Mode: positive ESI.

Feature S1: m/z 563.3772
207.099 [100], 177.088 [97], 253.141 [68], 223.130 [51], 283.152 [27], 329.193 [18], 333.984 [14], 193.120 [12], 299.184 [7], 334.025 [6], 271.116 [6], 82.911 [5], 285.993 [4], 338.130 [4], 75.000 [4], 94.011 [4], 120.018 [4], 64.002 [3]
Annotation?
Tentative formulas, best first: C27H56NaO10+ (78% of fragment height). The first would be C27H56O10 as [M+Na]+. Observed at 5.6 min.

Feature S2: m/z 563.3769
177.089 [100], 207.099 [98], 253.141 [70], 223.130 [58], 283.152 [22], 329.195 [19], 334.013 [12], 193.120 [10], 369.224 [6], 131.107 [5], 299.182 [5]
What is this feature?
Tentative formulas, best first: C27H56NaO10+ (90% of fragment height). Small ions: 131.107 C7H15O2+. Observed at 5.5 min.

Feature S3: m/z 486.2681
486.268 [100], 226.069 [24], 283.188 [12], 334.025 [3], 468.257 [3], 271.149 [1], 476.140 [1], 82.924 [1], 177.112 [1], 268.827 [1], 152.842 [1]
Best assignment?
Tentative formulas, best first: C22H41NNaO9+ (64% of fragment height). The first would be C22H41NO9 as [M+Na]+. Assuming C22H41NNaO9+: peaks explained: 468.257 C22H39NNaO8+, 283.188 C14H28NaO4+, 226.069 C8H13NNaO5+. Neutral losses: H2O to 468.257, C8H13NO5 to 283.188. Observed at 5.5 min.

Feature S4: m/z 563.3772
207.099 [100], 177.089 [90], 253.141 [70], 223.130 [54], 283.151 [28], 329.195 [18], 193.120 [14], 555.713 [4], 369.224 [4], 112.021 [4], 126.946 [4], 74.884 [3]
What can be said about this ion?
Tentative formulas, best first: C27H56NaO10+ (83% of fragment height). The first would be C27H56O10 as [M+Na]+. Observed at 5.6 min.

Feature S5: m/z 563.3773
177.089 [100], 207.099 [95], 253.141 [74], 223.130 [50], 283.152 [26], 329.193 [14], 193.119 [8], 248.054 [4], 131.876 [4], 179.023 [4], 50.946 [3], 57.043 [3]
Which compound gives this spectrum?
Tentative formulas, best first: C27H56NaO10+ (87% of fragment height). The first would be C27H56O10 as [M+Na]+. Observed at 5.5 min.

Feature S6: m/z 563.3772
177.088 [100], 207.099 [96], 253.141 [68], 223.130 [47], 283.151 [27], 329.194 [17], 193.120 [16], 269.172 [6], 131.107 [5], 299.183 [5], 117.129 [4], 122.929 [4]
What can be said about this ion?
Tentative formulas, best first: C27H56NaO10+ (93% of fragment height). The first would be C27H56O10 as [M+Na]+. Assuming C27H56NaO10+: main product ions: 329.194 C15H30NaO6+, 299.183 C14H28NaO5+, 269.172 C13H26NaO4+, 131.107 C7H15O2+. Observed at 5.5 min.

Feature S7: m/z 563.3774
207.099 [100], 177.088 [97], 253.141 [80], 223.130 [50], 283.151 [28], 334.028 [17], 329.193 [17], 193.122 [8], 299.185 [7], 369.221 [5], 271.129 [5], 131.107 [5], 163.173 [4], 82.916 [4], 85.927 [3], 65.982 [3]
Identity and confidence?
Tentative formulas, best first: C27H56NaO10+ (76% of fragment height). Observed at 5.5 min.

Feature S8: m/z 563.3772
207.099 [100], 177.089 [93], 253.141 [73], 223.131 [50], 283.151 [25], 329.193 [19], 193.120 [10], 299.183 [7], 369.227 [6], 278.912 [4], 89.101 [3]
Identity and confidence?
Tentative formulas, best first: C27H56NaO10+ (84% of fragment height). Observed at 5.6 min.

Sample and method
Organism or sample type: Mucuna pruriens
Acquired on: Orbitrap Fusion
Study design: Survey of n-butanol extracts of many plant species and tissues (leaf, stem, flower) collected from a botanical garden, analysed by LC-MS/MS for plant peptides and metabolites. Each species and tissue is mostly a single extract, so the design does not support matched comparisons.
Material: stem
Setting: botanical garden, adult live plants
Dataset: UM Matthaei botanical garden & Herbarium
